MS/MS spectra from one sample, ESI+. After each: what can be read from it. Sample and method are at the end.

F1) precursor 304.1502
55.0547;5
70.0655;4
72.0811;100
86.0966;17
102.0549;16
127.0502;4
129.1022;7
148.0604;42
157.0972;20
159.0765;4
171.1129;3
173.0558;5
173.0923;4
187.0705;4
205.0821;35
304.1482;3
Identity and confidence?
[M+H]+ of C12H21N3O6; a weak lead is Val-Gly-Glu, CC(C)C(N)C(=O)NCC(=O)NC(CCC(=O)O)C(=O)O or something close to it. (p = 0.63). Retention time: 0.4 min.
Annotated peaks: 304.1482: precursor; 205.0821: C7H13N2O5+ (loss of C5H9NO); 187.0705: C7H11N2O4+; 173.0923: C7H13N2O3+; 173.0558: C6H9N2O4+; 157.0972: C7H13N2O2+; 148.0604: C5H10NO4+; 129.1022: C6H13N2O+; 102.0549: C4H8NO2+; 86.0966: C5H12N+; 72.0811: C4H10N+; 55.0547: C4H7+
Possible structures for C12H21N3O6 [M+H]+ (probability): Val-Gly-Glu, CC(C)C(N)C(=O)NCC(=O)NC(CCC(=O)O)C(=O)O (0.63); Val-Glu-Gly, CC(C)C(N)C(=O)NC(CCC(=O)O)C(=O)NCC(=O)O (0.03); other (0.34)

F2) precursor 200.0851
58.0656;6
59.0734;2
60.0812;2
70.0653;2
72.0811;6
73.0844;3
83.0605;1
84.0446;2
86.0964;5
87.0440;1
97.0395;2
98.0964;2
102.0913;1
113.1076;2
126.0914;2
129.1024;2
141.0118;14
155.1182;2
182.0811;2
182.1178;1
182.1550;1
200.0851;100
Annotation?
Precursor loses C3H9N to 141.0118. By mass alone: 126.0914 C7H12NO+, 113.1076 C6H13N2+, 98.0964 C6H12N+, 97.0395 C4H5N2O+, 86.0964 C5H12N+, 84.0446 C4H6NO+, 83.0605 C4H7N2+, 72.0811 C4H10N+, 70.0653 C4H8N+, 60.0812 C3H10N+. Possible markers: 86.0964 (leucine or isoleucine immonium). Retention time: 0.4 min.

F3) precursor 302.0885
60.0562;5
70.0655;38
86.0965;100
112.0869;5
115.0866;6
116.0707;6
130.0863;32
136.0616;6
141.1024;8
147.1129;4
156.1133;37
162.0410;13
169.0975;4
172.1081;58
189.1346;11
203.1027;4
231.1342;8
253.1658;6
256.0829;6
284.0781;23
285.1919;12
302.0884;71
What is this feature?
Precursor loses H2O to 284.0781. By mass alone: 172.1081 C7H14N3O2+, 162.0410 C6H4N5O+, 156.1133 C7H14N3O+, 141.1024 C7H13N2O+, 136.0616 C5H6N5+, 130.0863 C6H12NO2+, 116.0707 C5H10NO2+, 115.0866 C5H11N2O+, 86.0965 C5H12N+, 70.0655 C4H8N+. Possible markers: 86.0965 (leucine or isoleucine immonium), 70.0655 (proline immonium). Retention time: 0.5 min.

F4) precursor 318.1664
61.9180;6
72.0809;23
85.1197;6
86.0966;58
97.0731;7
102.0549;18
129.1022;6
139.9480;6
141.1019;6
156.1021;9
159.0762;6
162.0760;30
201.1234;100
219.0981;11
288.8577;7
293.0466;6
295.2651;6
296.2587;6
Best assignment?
By mass alone: 162.0760 C6H12NO4+, 159.0762 C6H11N2O3+, 156.1021 C8H14NO2+, 141.1019 C7H13N2O+, 129.1022 C6H13N2O+, 102.0549 C4H8NO2+, 86.0966 C5H12N+, 72.0809 C4H10N+. Possible markers: 86.0966 (leucine or isoleucine immonium). Tentative formulas, best first: C13H24N3O6+, score 0.10. Retention time: 1.0 min.

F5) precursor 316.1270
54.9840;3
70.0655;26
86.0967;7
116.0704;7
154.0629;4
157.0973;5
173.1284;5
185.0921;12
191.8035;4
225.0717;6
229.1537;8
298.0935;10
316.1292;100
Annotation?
By mass alone: 173.1284 C8H17N2O2+, 157.0973 C7H13N2O2+, 116.0704 C5H10NO2+, 86.0967 C5H12N+, 70.0655 C4H8N+. Possible markers: 86.0967 (leucine or isoleucine immonium), 70.0655 (proline immonium). Retention time: 1.0 min.

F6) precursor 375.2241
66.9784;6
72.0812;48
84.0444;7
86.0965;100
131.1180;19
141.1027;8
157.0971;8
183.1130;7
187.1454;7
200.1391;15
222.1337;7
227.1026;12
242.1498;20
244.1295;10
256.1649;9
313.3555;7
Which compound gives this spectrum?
C16H31N4O6+; most likely C16H30N4O6 as [M+H]+. No structure assigned. This scan alone may not settle the call. (p = 0.91). Retention time: 1.2 min.
Annotated peaks: 256.1649: C12H22N3O3+; 244.1295: C10H18N3O4+; 242.1498: C11H20N3O3+; 227.1026: C10H15N2O4+; 222.1337: C9H20NO5+; 200.1391: C9H18N3O2+; 183.1130: C9H15N2O2+; 157.0971: C7H13N2O2+; 141.1027: C7H13N2O+; 131.1180: C6H15N2O+; 86.0965: C5H12N+; 84.0444: C4H6NO+; 72.0812: C4H10N+

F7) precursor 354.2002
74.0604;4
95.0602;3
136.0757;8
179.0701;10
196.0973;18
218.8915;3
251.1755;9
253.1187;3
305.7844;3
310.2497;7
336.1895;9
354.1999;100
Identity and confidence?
Precursor loses H2O to 336.1895. By mass alone: 136.0757 C8H10NO+, 95.0602 C5H7N2+, 74.0604 C3H8NO+. Possible markers: 136.0757 (tyrosine immonium). Tentative formulas, best first: C15H29N3NaO5+, score 0.21. Retention time: 1.5 min.

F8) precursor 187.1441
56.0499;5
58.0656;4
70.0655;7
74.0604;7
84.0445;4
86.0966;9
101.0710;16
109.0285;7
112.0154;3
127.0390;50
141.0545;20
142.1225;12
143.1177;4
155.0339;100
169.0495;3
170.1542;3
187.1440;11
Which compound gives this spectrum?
Composition C9H19N2O2+; not identified further. May be an in-source fragment. Some main peaks are unassigned, so the spectrum may be mixed. Retention time: 1.8 min.

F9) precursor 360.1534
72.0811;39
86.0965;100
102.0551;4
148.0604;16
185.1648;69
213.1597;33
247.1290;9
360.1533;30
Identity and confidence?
Tentative formulas, best first: C16H21F3N3O3+, score 0.89. Top candidate: [M+H]+ of C16H20F3N3O3. Under C16H21F3N3O3+: fragment formulas: 213.1597 C11H21N2O2+, 185.1648 C10H21N2O+, 102.0551 C4H8NO2+, 86.0965 C5H12N+, 72.0811 C4H10N+. Retention time: 1.9 min.

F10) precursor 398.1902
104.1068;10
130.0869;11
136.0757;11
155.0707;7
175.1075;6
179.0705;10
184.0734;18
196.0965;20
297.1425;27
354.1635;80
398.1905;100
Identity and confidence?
By mass alone: 155.0707 C8H11O3+, 136.0757 C8H10NO+, 104.1068 C5H14NO+. Retention time: 2.1 min.

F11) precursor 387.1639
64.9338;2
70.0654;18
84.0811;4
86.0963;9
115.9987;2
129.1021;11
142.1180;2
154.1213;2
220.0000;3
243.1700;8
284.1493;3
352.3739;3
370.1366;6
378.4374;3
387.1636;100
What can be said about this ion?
Precursor loses NH3 to 370.1366. Tentative formulas, best first: C17H24N4NaO5+, score 0.55; C12H28N4O8P+, score 0.24; C14H28KN4O6+, score 0.08. Top candidate: [M+Na]+ of C17H24N4O5. Under C17H24N4NaO5+: assigned ions: 370.1366 C17H21N3NaO5+, 284.1493 C14H22NO5+, 129.1021 C6H13N2O+, 115.9987 C3H2NO4+, 86.0963 C5H12N+, 84.0811 C5H10N+, 70.0654 C4H8N+. Retention time: 2.6 min.

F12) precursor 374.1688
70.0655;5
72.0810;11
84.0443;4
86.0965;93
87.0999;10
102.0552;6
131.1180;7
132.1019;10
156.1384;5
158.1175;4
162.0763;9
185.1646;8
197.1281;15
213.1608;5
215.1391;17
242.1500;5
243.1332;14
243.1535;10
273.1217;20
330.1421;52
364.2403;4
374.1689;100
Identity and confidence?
C17H25N3NaO5+; most likely C17H25N3O5 as [M+Na]+. No structure assigned. This scan alone may not settle the call. (p = 0.89). Retention time: 2.7 min.
Annotated peaks: 374.1689: precursor; 330.1421: C15H21N3NaO4+ (loss of C2H4O); 273.1217: C13H18N2NaO3+; 243.1332: C11H19N2O4+; 242.1500: C11H20N3O3+; 215.1391: C10H19N2O3+; 197.1281: C10H17N2O2+; 185.1646: C10H21N2O+; 162.0763: C6H12NO4+; 158.1175: C8H16NO2+; 156.1384: C9H18NO+; 132.1019: C6H14NO2+; 131.1180: C6H15N2O+; 102.0552: C4H8NO2+; 86.0965: C5H12N+; 84.0443: C4H6NO+; 72.0810: C4H10N+; 70.0655: C4H8N+

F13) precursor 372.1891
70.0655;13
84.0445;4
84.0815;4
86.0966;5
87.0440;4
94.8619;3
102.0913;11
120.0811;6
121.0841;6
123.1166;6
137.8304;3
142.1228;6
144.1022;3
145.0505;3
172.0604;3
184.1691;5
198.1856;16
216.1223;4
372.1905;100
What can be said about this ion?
C18H27N3NaO4+; most likely C18H27N3O4 as [M+Na]+. No structure assigned. This scan alone may not settle the call. (p = 0.85). Retention time: 3.2 min.
Annotated peaks: 372.1905: precursor; 216.1223: C10H18NO4+; 198.1856: C12H24NO+; 184.1691: C11H22NO+; 172.0604: C7H10NO4+; 145.0505: C7H8NNaO+•; 144.1022: C7H14NO2+; 142.1228: C8H16NO+; 123.1166: C9H15+; 120.0811: C8H10N+; 102.0913: C5H12NO+; 87.0440: C4H7O2+; 86.0966: C5H12N+; 84.0815: C5H10N+; 84.0445: C4H6NO+; 70.0655: C4H8N+

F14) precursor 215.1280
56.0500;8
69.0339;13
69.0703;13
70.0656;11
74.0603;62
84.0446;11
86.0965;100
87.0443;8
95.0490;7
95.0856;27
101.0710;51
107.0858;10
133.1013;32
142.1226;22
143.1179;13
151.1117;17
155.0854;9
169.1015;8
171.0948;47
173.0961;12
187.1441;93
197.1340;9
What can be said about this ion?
Precursor loses CH2O2 + H2O to 151.1117, C6H10O4 to 69.0703. By mass alone: 151.1117 C10H15O+, 143.1179 C7H15N2O+, 142.1226 C8H16NO+, 107.0858 C8H11+, 95.0856 C7H11+, 95.0490 C6H7O+, 87.0443 C4H7O2+, 86.0965 C5H12N+, 70.0656 C4H8N+, 69.0703 C5H9+, 69.0339 C4H5O+. Possible markers: 86.0965 (leucine or isoleucine immonium). Retention time: 3.2 min.

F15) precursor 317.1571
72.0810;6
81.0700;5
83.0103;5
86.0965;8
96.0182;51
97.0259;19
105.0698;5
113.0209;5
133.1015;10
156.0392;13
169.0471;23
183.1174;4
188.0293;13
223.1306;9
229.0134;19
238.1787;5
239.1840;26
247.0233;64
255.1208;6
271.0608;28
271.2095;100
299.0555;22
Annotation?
By mass alone: 86.0965 C5H12N+, 81.0700 C6H9+, 72.0810 C4H10N+. Retention time: 3.4 min.

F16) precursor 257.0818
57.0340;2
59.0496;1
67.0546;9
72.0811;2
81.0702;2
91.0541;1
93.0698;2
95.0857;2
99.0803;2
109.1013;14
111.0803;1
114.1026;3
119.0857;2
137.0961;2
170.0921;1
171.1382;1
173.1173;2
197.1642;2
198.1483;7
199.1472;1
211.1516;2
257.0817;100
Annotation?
By mass alone: 170.0921 C7H12N3O2+, 119.0857 C9H11+, 114.1026 C5H12N3+, 99.0803 C6H11O+, 93.0698 C7H9+, 91.0541 C7H7+, 72.0811 C4H10N+, 67.0546 C5H7+. Retention time: 3.4 min.

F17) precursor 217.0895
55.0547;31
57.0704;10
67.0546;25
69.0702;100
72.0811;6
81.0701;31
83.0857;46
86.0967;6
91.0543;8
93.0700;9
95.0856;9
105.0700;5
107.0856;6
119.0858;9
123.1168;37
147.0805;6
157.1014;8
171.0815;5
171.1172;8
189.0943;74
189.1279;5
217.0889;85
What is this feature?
Precursor loses CO to 189.0943. Tentative formulas, best first: C10H17O3S+, score 0.88. Under C10H17O3S+: fragment formulas: 189.0943 C9H17O2S+, 147.0805 C10H11O+, 123.1168 C9H15+, 119.0858 C9H11+, 107.0856 C8H11+, 105.0700 C8H9+, 95.0856 C7H11+, 93.0700 C7H9+, 91.0543 C7H7+, 83.0857 C6H11+, 81.0701 C6H9+, 69.0702 C5H9+, 67.0546 C5H7+, 57.0704 C4H9+, 55.0547 C4H7+. Retention time: 3.4 min.

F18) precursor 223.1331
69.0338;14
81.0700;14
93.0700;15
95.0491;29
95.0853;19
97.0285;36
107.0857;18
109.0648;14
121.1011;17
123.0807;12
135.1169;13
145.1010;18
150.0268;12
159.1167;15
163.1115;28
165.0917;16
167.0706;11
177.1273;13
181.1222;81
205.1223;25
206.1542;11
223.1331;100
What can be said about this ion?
Composition C13H19O3+; not identified further. This scan alone may not settle the call. (p = 0.97). Retention time: 3.4 min.
Annotated peaks: 223.1331: precursor; 205.1223: C13H17O2+ (loss of H2O); 181.1222: C11H17O2+ (loss of C2H2O); 177.1273: C12H17O+ (loss of CH2O2); 167.0706: C9H11O3+ (loss of C4H8); 165.0917: C10H13O2+ (loss of C3H6O); 163.1115: C11H15O+ (loss of C2H4O2); 159.1167: C12H15+ (loss of CH2O2 + H2O); 145.1010: C11H13+ (loss of C2H6O3); 123.0807: C8H11O+; 109.0648: C7H9O+; 107.0857: C8H11+; 97.0285: C5H5O2+; 95.0853: C7H11+; 95.0491: C6H7O+; 93.0700: C7H9+; 81.0700: C6H9+; 69.0338: C4H5O+

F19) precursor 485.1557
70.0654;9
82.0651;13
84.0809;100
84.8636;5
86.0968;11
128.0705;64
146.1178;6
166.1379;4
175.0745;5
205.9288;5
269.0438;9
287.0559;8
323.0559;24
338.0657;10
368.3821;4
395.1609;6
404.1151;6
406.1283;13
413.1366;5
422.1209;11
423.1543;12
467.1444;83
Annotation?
Precursor loses H2O to 467.1444. By mass alone: 146.1178 C7H16NO2+, 128.0705 C6H10NO2+, 86.0968 C5H12N+, 84.0809 C5H10N+, 82.0651 C5H8N+, 70.0654 C4H8N+. Possible markers: 84.0809 (lysine or pipecolate immonium). Tentative formulas, best first: C21H25F3N4O4P+, score 0.14. Retention time: 3.5 min.

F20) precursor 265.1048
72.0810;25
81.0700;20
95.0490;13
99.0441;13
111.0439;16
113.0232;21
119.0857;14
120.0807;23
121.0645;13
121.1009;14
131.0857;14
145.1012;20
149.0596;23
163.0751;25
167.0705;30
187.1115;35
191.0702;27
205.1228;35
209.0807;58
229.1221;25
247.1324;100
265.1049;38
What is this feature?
By mass alone: 167.0705 C9H11O3+, 121.0645 C8H9O+, 120.0807 C8H10N+, 119.0857 C9H11+, 113.0232 C5H5O3+, 111.0439 C6H7O2+, 99.0441 C5H7O2+, 95.0490 C6H7O+, 81.0700 C6H9+, 72.0810 C4H10N+. Possible markers: 120.0807 (phenylalanine immonium). Retention time: 3.5 min.

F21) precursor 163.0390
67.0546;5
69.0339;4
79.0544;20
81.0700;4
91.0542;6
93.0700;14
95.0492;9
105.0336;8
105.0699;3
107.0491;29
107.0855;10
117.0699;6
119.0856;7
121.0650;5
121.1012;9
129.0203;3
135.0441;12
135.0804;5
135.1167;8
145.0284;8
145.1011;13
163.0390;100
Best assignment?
Composition C9H7O3+; not identified further. Retention time: 3.6 min.

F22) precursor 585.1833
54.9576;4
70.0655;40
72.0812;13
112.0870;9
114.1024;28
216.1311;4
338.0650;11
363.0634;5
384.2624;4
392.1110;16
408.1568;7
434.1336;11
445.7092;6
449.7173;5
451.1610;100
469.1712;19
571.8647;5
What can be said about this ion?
By mass alone: 114.1024 C5H12N3+, 112.0870 C5H10N3+, 72.0812 C4H10N+, 70.0655 C4H8N+. Possible markers: 70.0655 (proline immonium). Retention time: 3.6 min.

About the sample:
Source given for the study: environmental samples
Mass spectrometer: Q Exactive
Study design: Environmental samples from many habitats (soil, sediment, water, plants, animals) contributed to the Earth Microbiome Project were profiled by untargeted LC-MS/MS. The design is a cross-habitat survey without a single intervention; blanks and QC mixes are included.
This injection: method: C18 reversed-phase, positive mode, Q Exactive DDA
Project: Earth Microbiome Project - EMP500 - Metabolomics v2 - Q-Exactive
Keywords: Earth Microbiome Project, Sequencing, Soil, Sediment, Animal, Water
